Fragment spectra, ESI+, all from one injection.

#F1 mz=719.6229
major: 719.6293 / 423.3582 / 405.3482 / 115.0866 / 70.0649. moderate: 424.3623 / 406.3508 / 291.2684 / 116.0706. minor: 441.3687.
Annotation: Fragments with one fitting formula: 116.0706 C5H10NO2+, 115.0866 C5H11N2O+, 70.0649 C4H8N+. Elutes at 1569 s.

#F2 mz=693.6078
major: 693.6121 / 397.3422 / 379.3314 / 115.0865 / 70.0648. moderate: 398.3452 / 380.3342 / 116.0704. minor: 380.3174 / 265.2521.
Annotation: Fragments with one fitting formula: 116.0704 C5H10NO2+, 115.0865 C5H11N2O+, 70.0648 C4H8N+. Elutes at 1550 s.

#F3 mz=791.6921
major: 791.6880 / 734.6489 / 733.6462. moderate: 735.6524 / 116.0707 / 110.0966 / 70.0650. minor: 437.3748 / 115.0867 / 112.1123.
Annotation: Fragments with one fitting formula: 116.0707 C5H10NO2+, 115.0867 C5H11N2O+, 112.1123 C7H14N+, 110.0966 C7H12N+, 70.0650 C4H8N+. Elutes at 1528 s.

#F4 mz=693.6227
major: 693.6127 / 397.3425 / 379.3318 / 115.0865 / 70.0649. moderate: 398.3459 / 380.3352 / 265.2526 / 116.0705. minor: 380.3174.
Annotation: Fragments with one fitting formula: 116.0705 C5H10NO2+, 115.0865 C5H11N2O+, 70.0649 C4H8N+. Elutes at 1558 s.

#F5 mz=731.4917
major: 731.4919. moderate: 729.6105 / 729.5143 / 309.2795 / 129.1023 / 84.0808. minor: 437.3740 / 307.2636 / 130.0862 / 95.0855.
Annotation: Fragments with one fitting formula: 95.0855 C7H11+, 84.0808 C5H10N+. Elutes at 1523 s.

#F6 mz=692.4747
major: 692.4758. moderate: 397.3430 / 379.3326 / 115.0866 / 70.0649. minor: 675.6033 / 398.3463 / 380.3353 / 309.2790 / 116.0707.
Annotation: Fragments with one fitting formula: 116.0707 C5H10NO2+, 115.0866 C5H11N2O+, 70.0649 C4H8N+. Elutes at 1568 s.

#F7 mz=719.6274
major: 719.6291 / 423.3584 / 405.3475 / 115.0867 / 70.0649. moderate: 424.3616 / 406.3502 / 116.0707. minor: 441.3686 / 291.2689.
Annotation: C44H83N2O5+; most likely C44H82N2O5 as [M+H]+. No structure assigned. Likely class: Carboxylic acids and derivatives. Confidence 0.96. Elutes at 1568 s.
Peak formulas, by exact mass: 70.0649 = C4H8N+; 115.0867 = C5H11N2O+; 116.0707 = C5H10NO2+; 291.2689 = C20H35O+; 405.3475 = C25H45N2O2+; 423.3584 = C25H47N2O3+; 441.3686 = C25H49N2O4+; 719.6291 = C44H83N2O5+ (precursor)
Ranked candidates for C44H82N2O5 [M+H]+: CCCCCCCCC=CC(CCCCCCCCC(=O)NC(CCCN)C(=O)O)OC(=O)CCCCCCCC=CCCCCCCCCC 13%; CCCCCCCCC=CCCCCCCCC(CC(=O)NC(CCCN)C(=O)O)OC(=O)CCCCCCCC=CCCCCCCCCC (in silico) 6%; none of these 81%

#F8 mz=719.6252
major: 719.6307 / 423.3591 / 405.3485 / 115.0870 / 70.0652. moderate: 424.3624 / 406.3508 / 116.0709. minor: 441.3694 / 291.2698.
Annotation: C44H83N2O5+; most likely C44H82N2O5 as [M+H]+. No structure assigned. Likely class: Carboxylic acids and derivatives. Confidence 0.96. Elutes at 1524 s.
Peak formulas, by exact mass: 70.0652 = C4H8N+; 115.0870 = C5H11N2O+; 116.0709 = C5H10NO2+; 291.2698 = C20H35O+; 405.3485 = C25H45N2O2+; 423.3591 = C25H47N2O3+; 441.3694 = C25H49N2O4+; 719.6307 = C44H83N2O5+ (precursor)
Ranked candidates for C44H82N2O5 [M+H]+: CCCCCCCCC=CC(CCCCCCCCC(=O)NC(CCCN)C(=O)O)OC(=O)CCCCCCCC=CCCCCCCCCC 13%; CCCCCCCCC=CCCCCCCCC(CC(=O)NC(CCCN)C(=O)O)OC(=O)CCCCCCCC=CCCCCCCCCC (in silico) 6%; none of these 81%

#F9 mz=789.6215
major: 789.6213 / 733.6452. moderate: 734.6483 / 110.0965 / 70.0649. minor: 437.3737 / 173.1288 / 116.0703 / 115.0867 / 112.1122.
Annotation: Fragments with one fitting formula: 116.0703 C5H10NO2+, 112.1122 C7H14N+, 110.0965 C7H12N+, 70.0649 C4H8N+. Elutes at 1562 s.

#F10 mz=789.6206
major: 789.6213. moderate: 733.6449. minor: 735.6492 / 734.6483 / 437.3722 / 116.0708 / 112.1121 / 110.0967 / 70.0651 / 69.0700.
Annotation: Fragments with one fitting formula: 116.0708 C5H10NO2+, 110.0967 C7H12N+, 70.0651 C4H8N+. Elutes at 1567 s.

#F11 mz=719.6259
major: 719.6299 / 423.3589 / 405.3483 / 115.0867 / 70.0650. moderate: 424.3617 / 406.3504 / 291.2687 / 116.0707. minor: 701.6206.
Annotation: C44H83N2O5+; most likely C44H82N2O5 as [M+H]+. No structure assigned. Likely class: Carboxylic acids and derivatives. Confidence 0.96. Elutes at 1530 s.
Peak formulas, by exact mass: 70.0650 = C4H8N+; 115.0867 = C5H11N2O+; 116.0707 = C5H10NO2+; 291.2687 = C20H35O+; 405.3483 = C25H45N2O2+; 423.3589 = C25H47N2O3+; 701.6206 = C44H81N2O4+ loss of H2O; 719.6299 = C44H83N2O5+ (precursor)
Ranked candidates for C44H82N2O5 [M+H]+: CCCCCCCCC=CC(CCCCCCCCC(=O)NC(CCCN)C(=O)O)OC(=O)CCCCCCCC=CCCCCCCCCC 13%; CCCCCCCCC=CCCCCCCCC(CC(=O)NC(CCCN)C(=O)O)OC(=O)CCCCCCCC=CCCCCCCCCC (in silico) 6%; none of these 81%

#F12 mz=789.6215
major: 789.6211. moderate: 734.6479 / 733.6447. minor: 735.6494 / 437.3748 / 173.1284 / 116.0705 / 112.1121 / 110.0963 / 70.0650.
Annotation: Fragments with one fitting formula: 116.0705 C5H10NO2+, 112.1121 C7H14N+, 110.0963 C7H12N+, 70.0650 C4H8N+. Elutes at 1564 s.

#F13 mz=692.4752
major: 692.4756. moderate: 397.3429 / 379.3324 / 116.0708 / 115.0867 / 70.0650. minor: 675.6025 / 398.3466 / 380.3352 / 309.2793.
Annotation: Fragments with one fitting formula: 116.0708 C5H10NO2+, 115.0867 C5H11N2O+, 70.0650 C4H8N+. Elutes at 1567 s.

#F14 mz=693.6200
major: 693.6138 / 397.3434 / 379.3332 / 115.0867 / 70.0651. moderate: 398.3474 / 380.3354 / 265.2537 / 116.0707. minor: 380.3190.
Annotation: Fragments with one fitting formula: 116.0707 C5H10NO2+, 115.0867 C5H11N2O+, 70.0651 C4H8N+. Elutes at 1528 s.

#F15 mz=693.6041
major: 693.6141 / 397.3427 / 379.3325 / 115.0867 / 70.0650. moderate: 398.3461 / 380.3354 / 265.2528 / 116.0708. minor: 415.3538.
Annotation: Fragments with one fitting formula: 116.0708 C5H10NO2+, 115.0867 C5H11N2O+, 70.0650 C4H8N+. Elutes at 1527 s.

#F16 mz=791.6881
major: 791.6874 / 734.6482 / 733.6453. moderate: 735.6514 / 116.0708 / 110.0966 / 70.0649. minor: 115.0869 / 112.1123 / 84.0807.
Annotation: Fragments with one fitting formula: 116.0708 C5H10NO2+, 115.0869 C5H11N2O+, 112.1123 C7H14N+, 110.0966 C7H12N+, 70.0649 C4H8N+. Elutes at 1522 s.

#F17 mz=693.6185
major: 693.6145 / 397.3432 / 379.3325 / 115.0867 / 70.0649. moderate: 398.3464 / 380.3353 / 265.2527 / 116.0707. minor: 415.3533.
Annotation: C42H81N2O5+; most likely C42H80N2O5 as [M+H]+. No structure assigned. Likely class: Carboxylic acids and derivatives. Confidence 0.97. Elutes at 1563 s.
Peak formulas, by exact mass: 70.0649 = C4H8N+; 115.0867 = C5H11N2O+; 116.0707 = C5H10NO2+; 265.2527 = C18H33O+; 379.3325 = C23H43N2O2+; 397.3432 = C23H45N2O3+; 415.3533 = C23H47N2O4+; 693.6145 = C42H81N2O5+ (precursor)
Ranked candidates for C42H80N2O5 [M+H]+: CCCCCCCCCCCCCCCC(CC(=O)NC(CCCN)C(=O)O)OC(=O)CCCCCCCCCC1CC1CCCCCC 30%; CCCCCCCCCC=CCCCCCCCC(=O)OC(CCCCCCCCC)CCCCCCCC(=O)NC(CCCN)C(=O)O 6%; CCCCCCCCC=CCCCCCCCCC(=O)OC(CCCCCCCCCCCCCCC)CC(=O)NC(CCCN)C(=O)O (in silico) 3%; none of these 61%

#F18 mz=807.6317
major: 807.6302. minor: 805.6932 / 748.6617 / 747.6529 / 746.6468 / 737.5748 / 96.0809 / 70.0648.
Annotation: Fragments with one fitting formula: 96.0809 C6H10N+, 70.0648 C4H8N+. Elutes at 1556 s.

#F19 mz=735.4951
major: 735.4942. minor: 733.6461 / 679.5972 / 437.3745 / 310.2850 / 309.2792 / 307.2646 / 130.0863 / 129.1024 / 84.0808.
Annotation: Fragments with one fitting formula: 84.0808 C5H10N+. Elutes at 1521 s.

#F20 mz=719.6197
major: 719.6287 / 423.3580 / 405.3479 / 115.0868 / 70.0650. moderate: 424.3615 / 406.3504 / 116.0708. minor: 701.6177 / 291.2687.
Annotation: Fragments with one fitting formula: 116.0708 C5H10NO2+, 115.0868 C5H11N2O+, 70.0650 C4H8N+. Elutes at 1531 s.

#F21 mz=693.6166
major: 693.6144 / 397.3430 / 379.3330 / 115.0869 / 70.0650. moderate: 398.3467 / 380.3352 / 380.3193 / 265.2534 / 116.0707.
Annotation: C42H81N2O5+; most likely C42H80N2O5 as [M+H]+. No structure assigned. Likely class: Carboxylic acids and derivatives. Confidence 0.97. Elutes at 1530 s.
Peak formulas, by exact mass: 70.0650 = C4H8N+; 115.0869 = C5H11N2O+; 116.0707 = C5H10NO2+; 265.2534 = C18H33O+; 379.3330 = C23H43N2O2+; 380.3193 = C26H40N2+•; 397.3430 = C23H45N2O3+; 693.6144 = C42H81N2O5+ (precursor)
Ranked candidates for C42H80N2O5 [M+H]+: CCCCCCCCCCCCCCCC(CC(=O)NC(CCCN)C(=O)O)OC(=O)CCCCCCCCCC1CC1CCCCCC 30%; CCCCCCCCCC=CCCCCCCCC(=O)OC(CCCCCCCCC)CCCCCCCC(=O)NC(CCCN)C(=O)O 6%; CCCCCCCCC=CCCCCCCCCC(=O)OC(CCCCCCCCCCCCCCC)CC(=O)NC(CCCN)C(=O)O (in silico) 3%; none of these 61%

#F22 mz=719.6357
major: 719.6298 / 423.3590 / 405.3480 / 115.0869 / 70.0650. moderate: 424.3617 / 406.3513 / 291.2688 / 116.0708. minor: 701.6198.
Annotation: C44H83N2O5+; most likely C44H82N2O5 as [M+H]+. No structure assigned. Likely class: Carboxylic acids and derivatives. This scan alone may not settle the call. Confidence 0.85. Elutes at 1525 s.
Peak formulas, by exact mass: 70.0650 = C4H8N+; 115.0869 = C5H11N2O+; 116.0708 = C5H10NO2+; 291.2688 = C20H35O+; 405.3480 = C25H45N2O2+; 423.3590 = C25H47N2O3+; 701.6198 = C44H81N2O4+ loss of H2O; 719.6298 = C44H83N2O5+ (precursor)
Ranked candidates for C44H82N2O5 [M+H]+: CCCCCCCCC=CC(CCCCCCCCC(=O)NC(CCCN)C(=O)O)OC(=O)CCCCCCCC=CCCCCCCCCC 11%; CCCCCCCCC=CCCCCCCCC(CC(=O)NC(CCCN)C(=O)O)OC(=O)CCCCCCCC=CCCCCCCCCC (in silico) 5%; none of these 84%

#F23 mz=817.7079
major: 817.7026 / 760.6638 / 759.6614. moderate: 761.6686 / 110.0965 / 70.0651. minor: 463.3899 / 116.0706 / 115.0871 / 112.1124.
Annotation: Fragments with one fitting formula: 116.0706 C5H10NO2+, 110.0965 C7H12N+, 70.0651 C4H8N+. Elutes at 1525 s.

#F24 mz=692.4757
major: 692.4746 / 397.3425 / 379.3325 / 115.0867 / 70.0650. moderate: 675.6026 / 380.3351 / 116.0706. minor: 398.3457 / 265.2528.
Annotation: Fragments with one fitting formula: 116.0706 C5H10NO2+, 115.0867 C5H11N2O+, 70.0650 C4H8N+. Elutes at 1565 s.

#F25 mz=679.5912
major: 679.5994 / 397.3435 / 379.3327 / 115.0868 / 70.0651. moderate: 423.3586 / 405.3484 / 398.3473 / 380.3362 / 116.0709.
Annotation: Fragments with one fitting formula: 116.0709 C5H10NO2+, 115.0868 C5H11N2O+, 70.0651 C4H8N+. Elutes at 1524 s.

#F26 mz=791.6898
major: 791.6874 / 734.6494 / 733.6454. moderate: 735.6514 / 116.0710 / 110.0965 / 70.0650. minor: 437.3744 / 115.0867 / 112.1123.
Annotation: Fragments with one fitting formula: 116.0710 C5H10NO2+, 112.1123 C7H14N+, 110.0965 C7H12N+, 70.0650 C4H8N+. Elutes at 1524 s.

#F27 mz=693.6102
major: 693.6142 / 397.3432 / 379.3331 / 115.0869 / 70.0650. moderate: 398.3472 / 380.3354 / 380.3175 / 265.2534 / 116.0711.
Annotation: C42H81N2O5+; most likely C42H80N2O5 as [M+H]+. No structure assigned. Likely class: Carboxylic acids and derivatives. Confidence 0.97. Elutes at 1533 s.
Peak formulas, by exact mass: 70.0650 = C4H8N+; 115.0869 = C5H11N2O+; 116.0711 = C5H10NO2+; 265.2534 = C18H33O+; 379.3331 = C23H43N2O2+; 380.3175 = C23H42NO3+; 397.3432 = C23H45N2O3+; 693.6142 = C42H81N2O5+ (precursor)
Ranked candidates for C42H80N2O5 [M+H]+: CCCCCCCCCCCCCCCC(CC(=O)NC(CCCN)C(=O)O)OC(=O)CCCCCCCCCC1CC1CCCCCC 30%; CCCCCCCCCC=CCCCCCCCC(=O)OC(CCCCCCCCC)CCCCCCCC(=O)NC(CCCN)C(=O)O 6%; CCCCCCCCC=CCCCCCCCCC(=O)OC(CCCCCCCCCCCCCCC)CC(=O)NC(CCCN)C(=O)O (in silico) 3%; none of these 61%

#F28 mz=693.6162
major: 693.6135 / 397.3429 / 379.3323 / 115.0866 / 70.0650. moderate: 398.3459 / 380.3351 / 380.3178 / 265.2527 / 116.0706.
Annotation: C42H81N2O5+; most likely C42H80N2O5 as [M+H]+. No structure assigned. Likely class: Carboxylic acids and derivatives. Confidence 0.95. Elutes at 1521 s.
Peak formulas, by exact mass: 70.0650 = C4H8N+; 115.0866 = C5H11N2O+; 116.0706 = C5H10NO2+; 265.2527 = C18H33O+; 379.3323 = C23H43N2O2+; 380.3178 = C23H42NO3+; 397.3429 = C23H45N2O3+; 693.6135 = C42H81N2O5+ (precursor)
Ranked candidates for C42H80N2O5 [M+H]+: CCCCCCCCCCCCCCCC(CC(=O)NC(CCCN)C(=O)O)OC(=O)CCCCCCCCCC1CC1CCCCCC 24%; CCCCCCCCCC=CCCCCCCCC(=O)OC(CCCCCCCCC)CCCCCCCC(=O)NC(CCCN)C(=O)O 3%; CCCCCCCCC=CCCCCCCCCC(=O)OC(CCCCCCCCCCCCCCC)CC(=O)NC(CCCN)C(=O)O (in silico) 3%; none of these 70%

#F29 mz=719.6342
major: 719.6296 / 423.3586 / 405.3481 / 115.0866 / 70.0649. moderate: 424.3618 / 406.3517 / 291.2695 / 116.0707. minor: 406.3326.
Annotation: C44H83N2O5+; most likely C44H82N2O5 as [M+H]+. No structure assigned. Likely class: Carboxylic acids and derivatives. Confidence 0.96. Elutes at 1528 s.
Peak formulas, by exact mass: 70.0649 = C4H8N+; 115.0866 = C5H11N2O+; 116.0707 = C5H10NO2+; 291.2695 = C20H35O+; 405.3481 = C25H45N2O2+; 406.3326 = C25H44NO3+; 423.3586 = C25H47N2O3+; 719.6296 = C44H83N2O5+ (precursor)
Ranked candidates for C44H82N2O5 [M+H]+: CCCCCCCCC=CC(CCCCCCCCC(=O)NC(CCCN)C(=O)O)OC(=O)CCCCCCCC=CCCCCCCCCC 13%; CCCCCCCCC=CCCCCCCCC(CC(=O)NC(CCCN)C(=O)O)OC(=O)CCCCCCCC=CCCCCCCCCC (in silico) 6%; none of these 81%

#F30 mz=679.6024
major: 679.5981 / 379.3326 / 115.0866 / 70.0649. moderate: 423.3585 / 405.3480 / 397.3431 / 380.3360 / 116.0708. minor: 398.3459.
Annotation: C41H79N2O5+; most likely C41H78N2O5 as [M+H]+. No structure assigned. Likely class: Carboxylic acids and derivatives. Confidence 0.81. Elutes at 1529 s.
Peak formulas, by exact mass: 70.0649 = C4H8N+; 115.0866 = C5H11N2O+; 116.0708 = C5H10NO2+; 379.3326 = C23H43N2O2+; 397.3431 = C23H45N2O3+; 405.3480 = C25H45N2O2+; 423.3585 = C25H47N2O3+; 679.5981 = C41H79N2O5+ (precursor)
Ranked candidates for C41H78N2O5 [M+H]+: CCCCCCCCC=CCCCCCCCC(=O)OC(CCCCCCCCC)CCCCCCCC(=O)NC(CCCN)C(=O)O 12%; CCCCCCCCC=CCCCCCCCC(=O)OC(CCCCCCCCCCCCCCC)CC(=O)NC(CCCN)C(=O)O (in silico) 7%; none of these 81%

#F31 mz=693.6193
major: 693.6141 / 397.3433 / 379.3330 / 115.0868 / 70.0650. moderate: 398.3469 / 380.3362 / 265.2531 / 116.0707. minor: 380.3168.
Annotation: C42H81N2O5+; most likely C42H80N2O5 as [M+H]+. No structure assigned. Likely class: Carboxylic acids and derivatives. Confidence 0.97. Elutes at 1525 s.
Peak formulas, by exact mass: 70.0650 = C4H8N+; 115.0868 = C5H11N2O+; 116.0707 = C5H10NO2+; 265.2531 = C18H33O+; 379.3330 = C23H43N2O2+; 380.3168 = C23H42NO3+; 397.3433 = C23H45N2O3+; 693.6141 = C42H81N2O5+ (precursor)
Ranked candidates for C42H80N2O5 [M+H]+: CCCCCCCCCCCCCCCC(CC(=O)NC(CCCN)C(=O)O)OC(=O)CCCCCCCCCC1CC1CCCCCC 30%; CCCCCCCCCC=CCCCCCCCC(=O)OC(CCCCCCCCC)CCCCCCCC(=O)NC(CCCN)C(=O)O 6%; CCCCCCCCC=CCCCCCCCCC(=O)OC(CCCCCCCCCCCCCCC)CC(=O)NC(CCCN)C(=O)O (in silico) 3%; none of these 61%

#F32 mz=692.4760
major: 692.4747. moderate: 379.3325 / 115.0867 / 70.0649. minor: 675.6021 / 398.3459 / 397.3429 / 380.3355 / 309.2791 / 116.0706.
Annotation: Fragments with one fitting formula: 116.0706 C5H10NO2+, 115.0867 C5H11N2O+, 70.0649 C4H8N+. Elutes at 1570 s.

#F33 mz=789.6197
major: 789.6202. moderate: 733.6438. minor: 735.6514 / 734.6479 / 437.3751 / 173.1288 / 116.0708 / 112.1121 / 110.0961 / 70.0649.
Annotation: Fragments with one fitting formula: 116.0708 C5H10NO2+, 112.1121 C7H14N+, 110.0961 C7H12N+, 70.0649 C4H8N+. Elutes at 1568 s.

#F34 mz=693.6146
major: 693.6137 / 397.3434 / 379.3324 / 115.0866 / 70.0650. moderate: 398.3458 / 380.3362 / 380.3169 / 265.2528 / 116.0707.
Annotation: C42H81N2O5+; most likely C42H80N2O5 as [M+H]+. No structure assigned. Likely class: Carboxylic acids and derivatives. Confidence 0.97. Elutes at 1522 s.
Peak formulas, by exact mass: 70.0650 = C4H8N+; 115.0866 = C5H11N2O+; 116.0707 = C5H10NO2+; 265.2528 = C18H33O+; 379.3324 = C23H43N2O2+; 380.3169 = C23H42NO3+; 397.3434 = C23H45N2O3+; 693.6137 = C42H81N2O5+ (precursor)
Ranked candidates for C42H80N2O5 [M+H]+: CCCCCCCCCCCCCCCC(CC(=O)NC(CCCN)C(=O)O)OC(=O)CCCCCCCCCC1CC1CCCCCC 30%; CCCCCCCCCC=CCCCCCCCC(=O)OC(CCCCCCCCC)CCCCCCCC(=O)NC(CCCN)C(=O)O 6%; CCCCCCCCC=CCCCCCCCCC(=O)OC(CCCCCCCCCCCCCCC)CC(=O)NC(CCCN)C(=O)O (in silico) 3%; none of these 61%

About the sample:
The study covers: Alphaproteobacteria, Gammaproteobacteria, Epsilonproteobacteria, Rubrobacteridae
Acquired on: maXis
Preparation in this study: Cultures (100 mL, mostly ASW/HD 1:10) grown 3-5 days; biomass extracted with acetone, reconstituted in acetonitrile; UPLC C18 column, positive ESI, Bruker maXis HD QToF, data-dependent MS/MS.
This injection: extract: acetone extract of biomass; method: C18 reversed phase, positive ESI, maXis QToF; material: bacterial cells
Data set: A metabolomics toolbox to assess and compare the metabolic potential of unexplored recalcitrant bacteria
